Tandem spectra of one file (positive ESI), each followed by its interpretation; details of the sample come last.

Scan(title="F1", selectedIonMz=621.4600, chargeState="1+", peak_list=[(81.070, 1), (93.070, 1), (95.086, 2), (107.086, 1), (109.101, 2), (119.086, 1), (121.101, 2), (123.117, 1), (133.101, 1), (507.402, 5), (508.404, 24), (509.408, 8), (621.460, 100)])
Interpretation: Low-mass fragments fit 121.101 C9H13+, 109.101 C8H13+, 95.086 C7H11+, 93.070 C7H9+, 81.070 C6H9+. Retention 6.9 min.

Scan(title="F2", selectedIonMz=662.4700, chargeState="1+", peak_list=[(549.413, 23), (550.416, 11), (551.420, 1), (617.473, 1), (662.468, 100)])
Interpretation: Tentative composition C37H66NaO8+. The selected precursor is its M+1 isotope peak. Retention 6.7 min.

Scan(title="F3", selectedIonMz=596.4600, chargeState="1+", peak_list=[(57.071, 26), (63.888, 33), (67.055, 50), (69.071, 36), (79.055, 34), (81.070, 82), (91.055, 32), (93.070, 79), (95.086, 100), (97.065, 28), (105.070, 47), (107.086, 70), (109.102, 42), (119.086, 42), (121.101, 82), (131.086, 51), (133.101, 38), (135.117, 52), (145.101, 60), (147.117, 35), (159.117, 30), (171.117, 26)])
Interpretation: Low-mass fragments fit 171.117 C13H15+, 159.117 C12H15+, 147.117 C11H15+, 145.101 C11H13+, 135.117 C10H15+, 133.101 C10H13+, 131.086 C10H11+, 121.101 C9H13+, 119.086 C9H11+, 109.102 C8H13+, 107.086 C8H11+, 105.070 C8H9+, 97.065 C6H9O+, 95.086 C7H11+, 93.070 C7H9+, 91.055 C7H7+, 81.070 C6H9+, 79.055 C6H7+, 69.071 C5H9+, 67.055 C5H7+. Retention 6.7 min.

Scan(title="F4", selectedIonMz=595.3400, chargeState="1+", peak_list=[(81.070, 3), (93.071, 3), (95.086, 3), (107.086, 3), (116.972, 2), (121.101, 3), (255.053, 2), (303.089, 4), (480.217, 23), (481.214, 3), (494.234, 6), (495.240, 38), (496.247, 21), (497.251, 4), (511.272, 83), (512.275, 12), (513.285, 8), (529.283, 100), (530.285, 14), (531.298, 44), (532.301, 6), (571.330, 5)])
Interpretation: Tentative composition C32H49O10+. The selected precursor is its M+2 isotope peak. Retention 6.8 min.

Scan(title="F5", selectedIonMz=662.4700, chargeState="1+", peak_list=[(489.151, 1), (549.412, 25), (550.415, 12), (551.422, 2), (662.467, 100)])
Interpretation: Tentative composition C37H66NaO8+. The selected precursor is its M+1 isotope peak. Retention 6.8 min.

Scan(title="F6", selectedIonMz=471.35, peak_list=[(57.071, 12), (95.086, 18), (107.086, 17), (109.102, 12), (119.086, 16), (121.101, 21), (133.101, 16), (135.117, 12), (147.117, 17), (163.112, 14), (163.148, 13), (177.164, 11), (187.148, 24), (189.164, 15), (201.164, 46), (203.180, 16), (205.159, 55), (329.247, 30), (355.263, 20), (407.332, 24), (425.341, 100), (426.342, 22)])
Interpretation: Low-mass fragments fit 163.148 C12H19+, 163.112 C11H15O+, 147.117 C11H15+, 135.117 C10H15+, 133.101 C10H13+, 121.101 C9H13+, 119.086 C9H11+, 109.102 C8H13+, 107.086 C8H11+, 95.086 C7H11+. Retention 6.7 min.

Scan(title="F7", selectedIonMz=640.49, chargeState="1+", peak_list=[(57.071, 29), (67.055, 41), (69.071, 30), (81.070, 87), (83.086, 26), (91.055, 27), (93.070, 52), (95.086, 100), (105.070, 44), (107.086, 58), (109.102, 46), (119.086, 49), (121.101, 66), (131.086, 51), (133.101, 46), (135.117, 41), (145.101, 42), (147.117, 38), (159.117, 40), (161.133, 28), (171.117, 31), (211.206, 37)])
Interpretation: Low-mass fragments fit 171.117 C13H15+, 161.133 C12H17+, 159.117 C12H15+, 147.117 C11H15+, 145.101 C11H13+, 135.117 C10H15+, 133.101 C10H13+, 131.086 C10H11+, 121.101 C9H13+, 119.086 C9H11+, 109.102 C8H13+, 107.086 C8H11+, 105.070 C8H9+, 95.086 C7H11+, 93.070 C7H9+, 91.055 C7H7+, 83.086 C6H11+, 81.070 C6H9+, 69.071 C5H9+. Retention 6.7 min.

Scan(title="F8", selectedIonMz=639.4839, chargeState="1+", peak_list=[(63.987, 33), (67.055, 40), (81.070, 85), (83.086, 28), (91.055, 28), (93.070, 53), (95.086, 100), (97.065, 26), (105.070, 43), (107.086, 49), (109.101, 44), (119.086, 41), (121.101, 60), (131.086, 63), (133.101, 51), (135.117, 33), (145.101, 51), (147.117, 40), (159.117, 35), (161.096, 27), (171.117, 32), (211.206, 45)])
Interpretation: Low-mass fragments fit 171.117 C13H15+, 159.117 C12H15+, 147.117 C11H15+, 145.101 C11H13+, 135.117 C10H15+, 133.101 C10H13+, 131.086 C10H11+, 121.101 C9H13+, 119.086 C9H11+, 109.101 C8H13+, 107.086 C8H11+, 105.070 C8H9+, 97.065 C6H9O+, 95.086 C7H11+, 93.070 C7H9+, 91.055 C7H7+, 83.086 C6H11+, 81.070 C6H9+, 67.055 C5H7+. Retention 6.7 min.

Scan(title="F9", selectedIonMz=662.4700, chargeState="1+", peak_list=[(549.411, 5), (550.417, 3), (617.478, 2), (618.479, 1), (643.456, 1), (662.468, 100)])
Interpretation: Tentative composition C37H66NaO8+. The selected precursor is its M+1 isotope peak. Retention 6.8 min.

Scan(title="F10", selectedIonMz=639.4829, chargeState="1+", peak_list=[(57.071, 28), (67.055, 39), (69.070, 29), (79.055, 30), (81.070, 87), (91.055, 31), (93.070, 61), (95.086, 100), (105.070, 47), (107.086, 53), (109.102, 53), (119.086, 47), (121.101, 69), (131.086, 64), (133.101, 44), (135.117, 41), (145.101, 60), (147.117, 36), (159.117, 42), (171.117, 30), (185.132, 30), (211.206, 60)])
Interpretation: Low-mass fragments fit 171.117 C13H15+, 159.117 C12H15+, 147.117 C11H15+, 145.101 C11H13+, 135.117 C10H15+, 133.101 C10H13+, 131.086 C10H11+, 121.101 C9H13+, 119.086 C9H11+, 109.102 C8H13+, 107.086 C8H11+, 105.070 C8H9+, 95.086 C7H11+, 93.070 C7H9+, 91.055 C7H7+, 81.070 C6H9+, 79.055 C6H7+, 69.070 C5H9+, 67.055 C5H7+. Retention 6.8 min.

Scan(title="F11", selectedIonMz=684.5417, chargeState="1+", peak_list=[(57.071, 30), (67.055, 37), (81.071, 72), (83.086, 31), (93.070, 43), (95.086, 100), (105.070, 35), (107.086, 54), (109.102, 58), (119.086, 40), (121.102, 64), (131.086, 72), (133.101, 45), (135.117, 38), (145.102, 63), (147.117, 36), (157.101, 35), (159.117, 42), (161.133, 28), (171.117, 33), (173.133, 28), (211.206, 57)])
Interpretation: Low-mass fragments fit 173.133 C13H17+, 171.117 C13H15+, 161.133 C12H17+, 159.117 C12H15+, 157.101 C12H13+, 147.117 C11H15+, 145.102 C11H13+, 135.117 C10H15+, 133.101 C10H13+, 131.086 C10H11+, 121.102 C9H13+, 119.086 C9H11+, 109.102 C8H13+, 107.086 C8H11+, 105.070 C8H9+, 95.086 C7H11+, 93.070 C7H9+, 83.086 C6H11+. Retention 6.6 min.

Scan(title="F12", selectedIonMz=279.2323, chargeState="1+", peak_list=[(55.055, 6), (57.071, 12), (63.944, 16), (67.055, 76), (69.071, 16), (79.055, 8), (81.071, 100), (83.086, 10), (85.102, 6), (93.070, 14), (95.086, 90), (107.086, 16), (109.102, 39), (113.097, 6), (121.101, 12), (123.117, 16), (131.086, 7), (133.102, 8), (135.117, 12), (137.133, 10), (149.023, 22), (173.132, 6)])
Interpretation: Low-mass fragments fit 137.133 C10H17+, 135.117 C10H15+, 133.102 C10H13+, 123.117 C9H15+, 121.101 C9H13+, 113.097 C7H13O+, 109.102 C8H13+, 107.086 C8H11+, 95.086 C7H11+, 93.070 C7H9+, 85.102 C6H13+, 83.086 C6H11+, 81.071 C6H9+, 69.071 C5H9+. Retention 6.6 min.

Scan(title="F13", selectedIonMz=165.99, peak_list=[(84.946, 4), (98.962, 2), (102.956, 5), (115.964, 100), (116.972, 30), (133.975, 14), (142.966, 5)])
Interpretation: Reads as inorganic or metal-containing ion. Retention 6.7 min.

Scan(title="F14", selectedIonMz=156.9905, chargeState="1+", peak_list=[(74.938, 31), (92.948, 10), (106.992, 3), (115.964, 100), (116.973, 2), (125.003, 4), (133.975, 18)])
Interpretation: Reads as inorganic or metal-containing ion. Retention 6.7 min.

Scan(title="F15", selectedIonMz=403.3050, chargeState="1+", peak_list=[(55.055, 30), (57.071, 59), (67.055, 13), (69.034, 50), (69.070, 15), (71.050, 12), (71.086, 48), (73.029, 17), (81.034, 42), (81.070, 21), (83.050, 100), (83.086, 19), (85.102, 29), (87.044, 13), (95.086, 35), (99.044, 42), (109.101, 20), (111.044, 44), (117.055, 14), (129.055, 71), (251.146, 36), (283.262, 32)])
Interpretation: Low-mass fragments fit 129.055 C6H9O3+, 117.055 C5H9O3+, 111.044 C6H7O2+, 109.101 C8H13+, 99.044 C5H7O2+, 95.086 C7H11+, 87.044 C4H7O2+, 85.102 C6H13+, 83.086 C6H11+, 83.050 C5H7O+, 81.070 C6H9+, 81.034 C5H5O+, 73.029 C3H5O2+, 71.086 C5H11+, 71.050 C4H7O+, 69.070 C5H9+, 69.034 C4H5O+, 67.055 C5H7+, 57.071 C4H9+, 55.055 C4H7+. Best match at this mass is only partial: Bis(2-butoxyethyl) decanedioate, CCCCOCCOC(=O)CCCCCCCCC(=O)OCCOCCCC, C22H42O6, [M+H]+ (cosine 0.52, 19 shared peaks). Retention 6.7 min.

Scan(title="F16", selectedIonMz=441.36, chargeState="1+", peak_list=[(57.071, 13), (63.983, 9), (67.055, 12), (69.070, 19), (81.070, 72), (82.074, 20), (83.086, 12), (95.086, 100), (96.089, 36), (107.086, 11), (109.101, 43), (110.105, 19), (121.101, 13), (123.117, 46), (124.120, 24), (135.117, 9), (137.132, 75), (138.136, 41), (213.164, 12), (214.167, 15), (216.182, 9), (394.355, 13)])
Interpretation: Low-mass fragments fit 137.132 C10H17+, 135.117 C10H15+, 123.117 C9H15+, 121.101 C9H13+, 109.101 C8H13+, 107.086 C8H11+, 95.086 C7H11+, 83.086 C6H11+, 81.070 C6H9+, 69.070 C5H9+, 67.055 C5H7+. Retention 6.8 min.

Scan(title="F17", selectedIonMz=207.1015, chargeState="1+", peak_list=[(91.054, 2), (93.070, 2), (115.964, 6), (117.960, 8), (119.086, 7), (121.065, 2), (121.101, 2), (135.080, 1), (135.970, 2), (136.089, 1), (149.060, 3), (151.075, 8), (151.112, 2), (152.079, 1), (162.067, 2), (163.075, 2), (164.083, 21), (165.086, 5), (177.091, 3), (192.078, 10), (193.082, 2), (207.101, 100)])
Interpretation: Low-mass fragments fit 151.112 C10H15O+, 135.080 C9H11O+, 121.101 C9H13+, 121.065 C8H9O+, 119.086 C9H11+, 93.070 C7H9+, 91.054 C7H7+. Retention 6.7 min.

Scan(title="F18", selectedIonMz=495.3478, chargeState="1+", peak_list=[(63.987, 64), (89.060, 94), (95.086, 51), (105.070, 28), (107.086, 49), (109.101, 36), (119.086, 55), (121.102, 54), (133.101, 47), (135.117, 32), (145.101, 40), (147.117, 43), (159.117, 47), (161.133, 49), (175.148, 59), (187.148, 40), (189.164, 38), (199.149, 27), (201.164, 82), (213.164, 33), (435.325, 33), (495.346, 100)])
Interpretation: Low-mass fragments fit 161.133 C12H17+, 159.117 C12H15+, 147.117 C11H15+, 135.117 C10H15+, 133.101 C10H13+, 121.102 C9H13+, 119.086 C9H11+, 109.101 C8H13+, 107.086 C8H11+, 105.070 C8H9+, 95.086 C7H11+, 89.060 C4H9O2+. Retention 6.6 min.

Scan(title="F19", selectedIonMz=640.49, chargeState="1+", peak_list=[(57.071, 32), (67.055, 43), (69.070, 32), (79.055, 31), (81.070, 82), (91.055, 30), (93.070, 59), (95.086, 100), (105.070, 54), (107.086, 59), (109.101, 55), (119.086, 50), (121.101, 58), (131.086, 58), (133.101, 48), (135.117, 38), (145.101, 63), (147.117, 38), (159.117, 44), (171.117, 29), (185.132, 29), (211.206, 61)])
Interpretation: Low-mass fragments fit 171.117 C13H15+, 159.117 C12H15+, 147.117 C11H15+, 145.101 C11H13+, 135.117 C10H15+, 133.101 C10H13+, 131.086 C10H11+, 121.101 C9H13+, 119.086 C9H11+, 109.101 C8H13+, 107.086 C8H11+, 105.070 C8H9+, 95.086 C7H11+, 93.070 C7H9+, 91.055 C7H7+, 81.070 C6H9+, 79.055 C6H7+, 69.070 C5H9+, 67.055 C5H7+, 57.071 C4H9+. Retention 6.8 min.

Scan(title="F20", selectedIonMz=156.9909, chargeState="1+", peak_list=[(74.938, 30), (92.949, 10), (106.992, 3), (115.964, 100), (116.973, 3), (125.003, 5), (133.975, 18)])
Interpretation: Reads as inorganic or metal-containing ion. Retention 6.6 min.

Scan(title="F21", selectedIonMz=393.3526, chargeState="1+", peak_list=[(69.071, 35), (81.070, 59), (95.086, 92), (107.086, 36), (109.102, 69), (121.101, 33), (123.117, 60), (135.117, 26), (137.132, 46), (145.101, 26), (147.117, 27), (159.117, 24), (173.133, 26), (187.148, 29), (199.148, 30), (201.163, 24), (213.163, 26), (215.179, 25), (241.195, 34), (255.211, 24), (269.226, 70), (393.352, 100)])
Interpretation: Low-mass fragments fit 173.133 C13H17+, 159.117 C12H15+, 147.117 C11H15+, 145.101 C11H13+, 137.132 C10H17+, 135.117 C10H15+, 123.117 C9H15+, 121.101 C9H13+, 109.102 C8H13+, 107.086 C8H11+, 95.086 C7H11+, 81.070 C6H9+, 69.071 C5H9+. Retention 6.8 min.

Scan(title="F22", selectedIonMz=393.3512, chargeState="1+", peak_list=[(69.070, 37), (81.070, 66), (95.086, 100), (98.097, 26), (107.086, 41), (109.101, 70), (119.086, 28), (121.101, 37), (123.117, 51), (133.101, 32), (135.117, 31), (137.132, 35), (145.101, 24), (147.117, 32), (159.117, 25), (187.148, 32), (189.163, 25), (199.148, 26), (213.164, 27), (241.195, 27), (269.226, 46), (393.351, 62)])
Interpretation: Low-mass fragments fit 159.117 C12H15+, 147.117 C11H15+, 145.101 C11H13+, 137.132 C10H17+, 135.117 C10H15+, 133.101 C10H13+, 123.117 C9H15+, 121.101 C9H13+, 119.086 C9H11+, 109.101 C8H13+, 107.086 C8H11+, 98.097 C6H12N+, 95.086 C7H11+, 81.070 C6H9+, 69.070 C5H9+. Retention 6.8 min.

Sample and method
Source: Euphorbiaceae
Acquired on: Q-Exactive Plus
Preparation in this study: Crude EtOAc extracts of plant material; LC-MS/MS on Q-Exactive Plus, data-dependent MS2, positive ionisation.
Setting: New Caledonia
Extract: ethyl acetate
Material: plant crude extract
Method: Q-Exactive Plus, ddMS2, positive mode
Study: New Caledonian Euphorbiaceae part2
MassIVE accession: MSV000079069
